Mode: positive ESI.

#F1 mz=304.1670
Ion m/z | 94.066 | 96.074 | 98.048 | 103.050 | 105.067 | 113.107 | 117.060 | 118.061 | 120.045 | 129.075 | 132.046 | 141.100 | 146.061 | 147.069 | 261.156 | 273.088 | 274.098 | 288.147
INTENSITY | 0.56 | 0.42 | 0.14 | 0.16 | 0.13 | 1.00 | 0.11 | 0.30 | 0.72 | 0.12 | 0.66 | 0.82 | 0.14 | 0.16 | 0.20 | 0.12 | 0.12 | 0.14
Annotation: By mass alone: 113.107 C6H13N2+, 94.066 C6H8N+. Ranked ion formulas (unconfirmed): C16H22N3O3+ 0.46. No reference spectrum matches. Observed at 11.4 min.

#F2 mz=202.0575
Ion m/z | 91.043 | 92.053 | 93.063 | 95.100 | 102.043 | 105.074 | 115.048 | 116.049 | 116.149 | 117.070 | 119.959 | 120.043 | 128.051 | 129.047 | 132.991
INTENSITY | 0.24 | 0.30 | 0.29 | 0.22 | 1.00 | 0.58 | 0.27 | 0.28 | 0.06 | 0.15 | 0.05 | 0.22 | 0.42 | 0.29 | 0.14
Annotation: No formula scored well. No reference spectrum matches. Observed at 12.2 min.

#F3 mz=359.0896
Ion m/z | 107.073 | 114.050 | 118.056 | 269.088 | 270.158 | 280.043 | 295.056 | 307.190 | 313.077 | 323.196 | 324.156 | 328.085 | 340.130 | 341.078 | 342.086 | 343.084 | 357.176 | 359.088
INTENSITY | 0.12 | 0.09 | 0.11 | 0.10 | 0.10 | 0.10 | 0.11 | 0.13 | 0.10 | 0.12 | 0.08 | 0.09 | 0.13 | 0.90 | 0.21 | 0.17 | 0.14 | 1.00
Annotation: Precursor loses H2O to 341.078. Ranked ion formulas (unconfirmed): C17H15N2O7+ 0.54; C12H20N2NaO7S+ 0.27; C14H19N2O7S+ 0.10. Top candidate: [M+H]+ of C17H14N2O7. If C17H15N2O7+: assigned ions: 341.078 C17H13N2O6+, 313.077 C16H13N2O5+, 280.043 C12H10NO7+. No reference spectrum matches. Observed at 12.4 min.

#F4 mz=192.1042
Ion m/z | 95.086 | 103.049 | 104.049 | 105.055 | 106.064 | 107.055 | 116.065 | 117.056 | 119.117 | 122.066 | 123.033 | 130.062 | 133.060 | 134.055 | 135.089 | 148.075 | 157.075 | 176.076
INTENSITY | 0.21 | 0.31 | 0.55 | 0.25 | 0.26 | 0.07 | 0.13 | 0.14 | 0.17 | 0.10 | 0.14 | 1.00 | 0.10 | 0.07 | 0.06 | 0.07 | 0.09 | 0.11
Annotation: Best ion formula, uncertain: C11H14NO2+. Some main peaks are unassigned, so the spectrum may be mixed. Observed at 11.9 min.

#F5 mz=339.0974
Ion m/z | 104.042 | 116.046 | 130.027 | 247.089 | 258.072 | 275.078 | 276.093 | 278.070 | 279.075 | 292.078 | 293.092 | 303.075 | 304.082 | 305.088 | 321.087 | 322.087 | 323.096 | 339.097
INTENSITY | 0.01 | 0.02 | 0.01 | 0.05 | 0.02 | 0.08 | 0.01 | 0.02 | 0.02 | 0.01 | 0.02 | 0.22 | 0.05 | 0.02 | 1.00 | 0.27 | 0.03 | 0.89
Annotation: Ion C18H15N2O5+, likely [M+H]+ of C18H14N2O5; structure open. Observed at 11.1 min.
Peak formulas, by exact mass: 339.097 = C18H15N2O5+ (precursor); 321.087 = C18H13N2O4+ (loss of H2O); 303.075 = C18H11N2O3+ (loss of 2 H2O); 275.078 = C17H11N2O2+ (loss of CH2O2 + H2O)
Chance of each structure for C18H14N2O5 [M+H]+: pyrazolofluostatin C, CC1c2n[nH]c3c(O)c4c(c(c23)C(O)C1O)C(=O)c1cccc(O)c1-4 (12%); not listed (88%)

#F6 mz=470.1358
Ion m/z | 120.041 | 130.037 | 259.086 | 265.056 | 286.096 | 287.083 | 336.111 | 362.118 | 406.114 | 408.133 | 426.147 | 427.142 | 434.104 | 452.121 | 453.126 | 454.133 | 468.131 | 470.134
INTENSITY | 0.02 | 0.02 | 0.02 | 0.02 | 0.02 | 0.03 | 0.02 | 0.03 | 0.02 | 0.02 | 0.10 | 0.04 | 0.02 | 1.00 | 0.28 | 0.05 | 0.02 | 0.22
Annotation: Precursor loses H2O to 452.121. Ranked ion formulas (unconfirmed): C26H20N3O6+ 0.36. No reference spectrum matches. Observed at 12.3 min.

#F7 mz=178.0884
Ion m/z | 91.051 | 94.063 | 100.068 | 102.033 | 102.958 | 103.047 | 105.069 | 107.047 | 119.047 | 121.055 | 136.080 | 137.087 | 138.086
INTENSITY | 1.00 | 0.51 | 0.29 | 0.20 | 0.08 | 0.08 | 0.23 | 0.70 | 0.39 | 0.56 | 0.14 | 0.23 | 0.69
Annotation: Ion C10H12NO2+, likely [M+H]+ of C10H11NO2; structure open. Some main peaks are unassigned, so the spectrum may be mixed. Observed at 11.2 min.

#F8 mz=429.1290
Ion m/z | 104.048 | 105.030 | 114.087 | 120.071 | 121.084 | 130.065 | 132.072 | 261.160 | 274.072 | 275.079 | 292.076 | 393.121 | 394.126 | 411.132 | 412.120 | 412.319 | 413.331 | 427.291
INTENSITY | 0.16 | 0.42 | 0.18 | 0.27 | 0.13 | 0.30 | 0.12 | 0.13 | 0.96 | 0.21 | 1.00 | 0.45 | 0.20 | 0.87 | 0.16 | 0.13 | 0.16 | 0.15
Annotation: By mass alone: 130.065 C9H8N+, 121.084 C5H13O3+. No formula scored well. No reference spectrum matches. Observed at 11.3 min.

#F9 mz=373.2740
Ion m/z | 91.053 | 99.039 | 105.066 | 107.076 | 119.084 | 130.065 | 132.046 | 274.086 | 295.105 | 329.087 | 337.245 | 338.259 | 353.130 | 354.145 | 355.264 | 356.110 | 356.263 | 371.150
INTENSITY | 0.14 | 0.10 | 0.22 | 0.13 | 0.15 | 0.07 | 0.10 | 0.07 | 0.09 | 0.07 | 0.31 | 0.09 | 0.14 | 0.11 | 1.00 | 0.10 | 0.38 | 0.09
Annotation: Best ion formula, uncertain: C24H37O3+. Observed at 12.3 min.

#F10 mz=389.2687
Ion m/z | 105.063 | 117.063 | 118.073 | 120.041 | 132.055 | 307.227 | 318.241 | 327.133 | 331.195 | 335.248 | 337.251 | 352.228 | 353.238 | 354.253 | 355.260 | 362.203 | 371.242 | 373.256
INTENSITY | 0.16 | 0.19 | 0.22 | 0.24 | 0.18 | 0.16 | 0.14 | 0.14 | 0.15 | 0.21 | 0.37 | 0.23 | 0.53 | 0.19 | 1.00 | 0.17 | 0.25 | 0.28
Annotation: Best ion formula, uncertain: C24H37O4+. Another ion of the same compound would help confirm this. Some main peaks are unassigned, so the spectrum may be mixed. Observed at 12.2 min.

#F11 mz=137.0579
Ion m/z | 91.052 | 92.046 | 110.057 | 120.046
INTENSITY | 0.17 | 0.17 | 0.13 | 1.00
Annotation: Best ion formula, uncertain: C6H10NaO2+. Some main peaks are unassigned, so the spectrum may be mixed. Observed at 11.6 min.

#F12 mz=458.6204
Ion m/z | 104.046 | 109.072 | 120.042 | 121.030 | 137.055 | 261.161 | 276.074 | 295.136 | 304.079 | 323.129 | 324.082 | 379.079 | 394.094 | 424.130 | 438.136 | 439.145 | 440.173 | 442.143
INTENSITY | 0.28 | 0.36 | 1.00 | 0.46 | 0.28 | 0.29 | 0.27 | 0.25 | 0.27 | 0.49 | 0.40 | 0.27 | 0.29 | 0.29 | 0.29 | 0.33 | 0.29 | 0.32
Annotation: No formula scored well. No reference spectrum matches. Observed at 11.4 min.

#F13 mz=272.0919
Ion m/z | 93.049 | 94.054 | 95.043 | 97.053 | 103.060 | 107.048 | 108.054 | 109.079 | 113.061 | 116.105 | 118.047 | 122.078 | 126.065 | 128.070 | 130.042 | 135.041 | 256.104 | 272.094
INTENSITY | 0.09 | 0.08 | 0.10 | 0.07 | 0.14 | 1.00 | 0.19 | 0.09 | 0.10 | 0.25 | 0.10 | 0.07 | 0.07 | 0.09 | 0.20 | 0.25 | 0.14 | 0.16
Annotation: No formula scored well. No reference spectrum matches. Observed at 11.7 min.

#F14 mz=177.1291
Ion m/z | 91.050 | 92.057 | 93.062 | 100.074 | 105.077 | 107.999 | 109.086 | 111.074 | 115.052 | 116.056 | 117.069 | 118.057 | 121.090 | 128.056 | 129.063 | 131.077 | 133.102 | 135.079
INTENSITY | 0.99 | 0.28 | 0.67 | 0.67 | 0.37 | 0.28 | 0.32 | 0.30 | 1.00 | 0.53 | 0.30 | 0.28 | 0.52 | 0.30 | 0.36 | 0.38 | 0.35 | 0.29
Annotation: Best ion formula, uncertain: C12H17O+. Some main peaks are unassigned, so the spectrum may be mixed. Observed at 12.1 min.

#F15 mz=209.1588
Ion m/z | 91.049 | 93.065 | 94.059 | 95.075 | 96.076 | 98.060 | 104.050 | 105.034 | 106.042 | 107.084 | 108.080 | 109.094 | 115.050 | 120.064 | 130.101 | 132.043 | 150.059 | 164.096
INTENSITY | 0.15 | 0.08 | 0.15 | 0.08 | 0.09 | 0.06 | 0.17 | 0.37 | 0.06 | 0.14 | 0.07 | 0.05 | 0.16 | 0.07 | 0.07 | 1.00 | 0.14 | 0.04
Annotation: By mass alone: 120.064 C4H10NO3+. No formula scored well. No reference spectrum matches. Observed at 12.4 min.

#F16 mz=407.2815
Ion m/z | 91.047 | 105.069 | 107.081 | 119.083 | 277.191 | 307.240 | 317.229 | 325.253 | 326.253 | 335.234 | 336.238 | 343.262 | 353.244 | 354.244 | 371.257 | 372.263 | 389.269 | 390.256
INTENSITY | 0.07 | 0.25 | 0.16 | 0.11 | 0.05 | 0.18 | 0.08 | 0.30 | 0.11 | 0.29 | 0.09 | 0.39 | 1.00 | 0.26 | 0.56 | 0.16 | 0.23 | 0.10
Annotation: [M+H]+ of C24H38O5; probably 3-alpha-7-beta-12-keto, CC(CCC(=O)O)C1CCC2C3C(O)CC4CC(O)CCC4(C)C3CC(=O)C12C or a near isomer. Class: Steroids and steroid derivatives. Observed at 12.1 min.
Peak formulas, by exact mass: 389.269 = C24H37O4+ (loss of H2O); 371.257 = C24H35O3+ (loss of 2 H2O); 353.244 = C24H33O2+ (loss of 3 H2O); 343.262 = C23H35O2+ (loss of CH2O2 + H2O); 335.234 = C24H31O+ (loss of H8O4); 325.253 = C23H33O+ (loss of CH6O4); 317.229 = C17H33O5+ (loss of C7H6); 307.240 = C23H31+; 277.191 = C21H25+; 105.069 = C8H9+
Chance of each structure for C24H38O5 [M+H]+: 3-alpha-7-beta-12-keto, CC(CCC(=O)O)C1CCC2C3C(O)CC4CC(O)CCC4(C)C3CC(=O)C12C (30%); 3alpha,12beta-Dihydroxy-11-oxo-5beta-cholan-24-oic Acid, CC(CCC(=O)O)C1CCC2C3CCC4CC(O)CCC4(C)C3C(=O)C(O)C12C (4%); 3alpha,9alpha-Dihydroxy-11-oxo-5beta-cholan-24-oic Acid, CC(CCC(=O)O)C1CCC2C3CCC4CC(O)CCC4(C)C3(O)C(=O)CC12C (3%); CC(CCC(=O)O)C1CCC2C3C(O)C(=O)C4CC(O)CCC4(C)C3CCC12C (3%); not listed (60%)

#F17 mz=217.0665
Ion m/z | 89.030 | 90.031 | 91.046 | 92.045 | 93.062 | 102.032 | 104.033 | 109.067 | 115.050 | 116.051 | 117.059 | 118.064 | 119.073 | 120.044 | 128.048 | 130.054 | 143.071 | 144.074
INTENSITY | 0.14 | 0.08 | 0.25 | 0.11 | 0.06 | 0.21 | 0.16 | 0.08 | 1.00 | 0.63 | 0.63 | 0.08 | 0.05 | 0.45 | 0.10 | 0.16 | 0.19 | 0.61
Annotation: Ranked ion formulas (unconfirmed): C8H13N2O3S+ 0.58. Top candidate: [M+H]+ of C8H12N2O3S. If C8H13N2O3S+: main product ions: 143.071 C7H11O3+, 120.044 C7H6NO+, 116.051 C5H10NS+, 115.050 C4H7N2O2+, 104.033 C3H6NO3+, 102.032 C7H4N+. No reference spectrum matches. Observed at 12.0 min.

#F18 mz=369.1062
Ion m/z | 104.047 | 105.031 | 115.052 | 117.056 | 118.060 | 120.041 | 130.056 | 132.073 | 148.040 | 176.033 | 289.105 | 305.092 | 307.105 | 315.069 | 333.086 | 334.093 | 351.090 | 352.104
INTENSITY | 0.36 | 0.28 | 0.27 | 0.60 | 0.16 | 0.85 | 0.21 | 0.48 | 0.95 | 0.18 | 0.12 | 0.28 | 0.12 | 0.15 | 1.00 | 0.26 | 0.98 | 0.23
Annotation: Precursor loses H2O to 351.090, 3 H2O to 315.069. No formula scored well. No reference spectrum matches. Observed at 11.4 min.

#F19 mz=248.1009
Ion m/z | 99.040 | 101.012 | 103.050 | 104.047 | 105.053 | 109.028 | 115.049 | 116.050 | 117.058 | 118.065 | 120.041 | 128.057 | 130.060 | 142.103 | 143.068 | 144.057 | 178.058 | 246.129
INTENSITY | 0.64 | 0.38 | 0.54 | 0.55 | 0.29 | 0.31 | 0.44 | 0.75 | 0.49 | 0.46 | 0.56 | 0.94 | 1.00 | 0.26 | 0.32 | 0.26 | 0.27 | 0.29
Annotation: By mass alone: 105.053 C4H9O3+. No formula scored well. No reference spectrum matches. Observed at 11.8 min.

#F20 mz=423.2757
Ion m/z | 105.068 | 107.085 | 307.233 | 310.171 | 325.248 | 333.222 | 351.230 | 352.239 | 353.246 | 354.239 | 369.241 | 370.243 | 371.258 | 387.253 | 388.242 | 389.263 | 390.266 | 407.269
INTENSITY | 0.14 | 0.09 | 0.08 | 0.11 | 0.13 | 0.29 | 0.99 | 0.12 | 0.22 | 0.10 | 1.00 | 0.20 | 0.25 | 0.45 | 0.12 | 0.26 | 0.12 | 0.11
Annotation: Ion C24H39O6+, likely [M+H]+ of C24H38O6; structure open. Class: Steroids and steroid derivatives. Observed at 12.3 min.
Peak formulas, by exact mass: 387.253 = C24H35O4+ (loss of 2 H2O); 369.241 = C24H33O3+ (loss of 3 H2O); 351.230 = C24H31O2+ (loss of H8O4); 325.248 = C23H33O+ (loss of CH6O5); 107.085 = C8H11+; 105.068 = C8H9+
Chance of each structure for C24H38O6 [M+H]+: CC(CCC(=O)O)C1CCC2C3C(O)CC4CC(O)CCC4(C)C3C(=O)C(O)C12C (8%); CC(CCC(=O)O)C1CCC2C3C(=O)C(O)C4CC(O)CCC4(C)C3CC(O)C12C (5%); not listed (87%)

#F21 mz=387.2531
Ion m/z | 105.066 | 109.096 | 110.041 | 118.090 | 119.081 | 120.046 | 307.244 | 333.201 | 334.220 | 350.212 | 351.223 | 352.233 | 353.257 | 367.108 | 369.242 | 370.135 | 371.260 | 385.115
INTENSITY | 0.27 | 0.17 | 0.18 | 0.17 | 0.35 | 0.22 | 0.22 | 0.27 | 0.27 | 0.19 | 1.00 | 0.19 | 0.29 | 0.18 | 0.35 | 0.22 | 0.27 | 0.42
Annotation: Best ion formula, uncertain: C24H35O4+. May be an in-source fragment. Some main peaks are unassigned, so the spectrum may be mixed. Observed at 12.3 min.

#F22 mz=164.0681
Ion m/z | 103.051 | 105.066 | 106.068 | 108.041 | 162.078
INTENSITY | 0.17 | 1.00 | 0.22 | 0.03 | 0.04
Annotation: Ranked ion formulas (unconfirmed): C4H10N3O4+ 0.26. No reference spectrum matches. Observed at 11.3 min.

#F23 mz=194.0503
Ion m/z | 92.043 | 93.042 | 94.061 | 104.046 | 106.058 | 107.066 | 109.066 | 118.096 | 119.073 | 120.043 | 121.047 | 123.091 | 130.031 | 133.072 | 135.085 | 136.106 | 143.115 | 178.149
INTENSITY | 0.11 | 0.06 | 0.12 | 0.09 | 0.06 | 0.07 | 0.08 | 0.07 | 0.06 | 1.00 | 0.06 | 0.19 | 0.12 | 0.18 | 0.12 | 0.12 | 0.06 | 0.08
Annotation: Precursor loses CH2O2 + H2O to 130.031. Ranked ion formulas (unconfirmed): C6H12NO4S+ 0.08. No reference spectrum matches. Observed at 11.5 min.

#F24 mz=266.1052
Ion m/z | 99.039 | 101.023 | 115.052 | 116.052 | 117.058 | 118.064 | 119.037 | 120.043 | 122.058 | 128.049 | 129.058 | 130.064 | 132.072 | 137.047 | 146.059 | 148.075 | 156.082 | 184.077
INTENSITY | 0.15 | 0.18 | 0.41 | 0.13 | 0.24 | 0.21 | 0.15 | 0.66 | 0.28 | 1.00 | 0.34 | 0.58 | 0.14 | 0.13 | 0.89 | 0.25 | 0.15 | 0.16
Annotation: Precursor loses C6H10O4 to 120.043. By mass alone: 128.049 C9H6N+. Ranked ion formulas (unconfirmed): C10H20NO5S+ 0.11. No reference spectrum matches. Observed at 11.7 min.

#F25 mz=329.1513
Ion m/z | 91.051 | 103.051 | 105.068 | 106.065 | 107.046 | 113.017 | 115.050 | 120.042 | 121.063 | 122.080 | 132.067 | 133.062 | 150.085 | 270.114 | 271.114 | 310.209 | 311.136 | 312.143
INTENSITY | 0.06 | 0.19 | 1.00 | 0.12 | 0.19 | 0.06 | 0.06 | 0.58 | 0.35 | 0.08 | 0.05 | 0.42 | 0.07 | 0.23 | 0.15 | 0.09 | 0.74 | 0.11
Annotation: Precursor loses H2O to 311.136. Ranked ion formulas (unconfirmed): C18H21N2O4+ 0.52. Top candidate: [M+H]+ of C18H20N2O4. If C18H21N2O4+: main product ions: 311.136 C18H19N2O3+, 270.114 C16H16NO3+, 133.062 C4H9N2O3+, 132.067 C5H10NO3+, 122.080 C4H12NO3+, 121.063 C8H9O+, 120.042 C7H6NO+, 115.050 C4H7N2O2+, 107.046 C2H7N2O3+, 106.065 C7H8N+, 105.068 C8H9+, 103.051 C3H7N2O2+, 91.051 C2H7N2O2+. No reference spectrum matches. Observed at 11.9 min.

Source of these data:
Organism: Streptomyces
MS platform: micrOTOF-Q II
Medium: A1 liquid medium
Material: bacterial culture extract
Method: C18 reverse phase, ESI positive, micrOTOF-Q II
Extract: ethyl acetate
Insecticidal activity class: A
Project: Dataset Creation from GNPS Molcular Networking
Tags: Marine, Bacteria
MassIVE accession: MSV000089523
